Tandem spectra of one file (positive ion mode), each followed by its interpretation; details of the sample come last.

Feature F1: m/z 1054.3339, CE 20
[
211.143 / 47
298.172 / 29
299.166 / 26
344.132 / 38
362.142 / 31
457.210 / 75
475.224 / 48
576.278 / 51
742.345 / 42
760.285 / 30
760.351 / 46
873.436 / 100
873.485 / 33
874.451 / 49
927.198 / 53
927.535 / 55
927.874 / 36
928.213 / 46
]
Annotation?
Reads as multiply charged ion. Another ion of the same compound would help confirm this. The spectrum may be mixed. It comes off at 127 s.

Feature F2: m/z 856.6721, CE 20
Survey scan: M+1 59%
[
109.102 / 4
111.118 / 3
121.100 / 2
145.056 / 3
184.072 / 3
193.150 / 4
255.216 / 9
395.378 / 7
411.316 / 3
429.311 / 8
429.338 / 8 C28H45O3+
714.662 / 3
715.562 / 2
715.661 / 100 C47H87O4+
716.666 / 55 C43H91NO4P+
717.634 / 3
717.680 / 11 C47H89O4+
]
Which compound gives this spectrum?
Ion formula C49H95NO8P+; adduct and structure open. This scan alone may not settle the call. It comes off at 392 s.

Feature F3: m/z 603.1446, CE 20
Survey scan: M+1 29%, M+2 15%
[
107.044 / 2
107.052 / 3
126.040 / 1
171.073 / 1
177.052 / 1 C8H10NaO3+
199.034 / 1
271.099 / 1 C16H15O4+
326.235 / 2
333.076 / 1
334.960 / 1
334.994 / 2
335.057 / 13
337.050 / 1
487.075 / 1
497.083 / 1
499.095 / 7 C26H20NaO9+
594.791 / 4
603.143 / 100 C30H28NaO12+ (precursor)
]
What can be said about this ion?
Tentatively epicatechin, Oc1cc(O)c2c(c1)OC(c1ccc(O)c(O)c1)C(O)C2 (C15H14O6, [2M+Na]+). Another ion of the same compound would help confirm this. It comes off at 14 s.

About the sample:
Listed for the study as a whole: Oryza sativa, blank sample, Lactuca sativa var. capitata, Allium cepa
MS platform: Waters Xevo G2 Q-Tof
Run details: organism: Citrullus lanatus subsp. Vulgaris; tissue: leaf, stem; growth med: soil (promix and vermiculite); cultivar: sugar moon
Study: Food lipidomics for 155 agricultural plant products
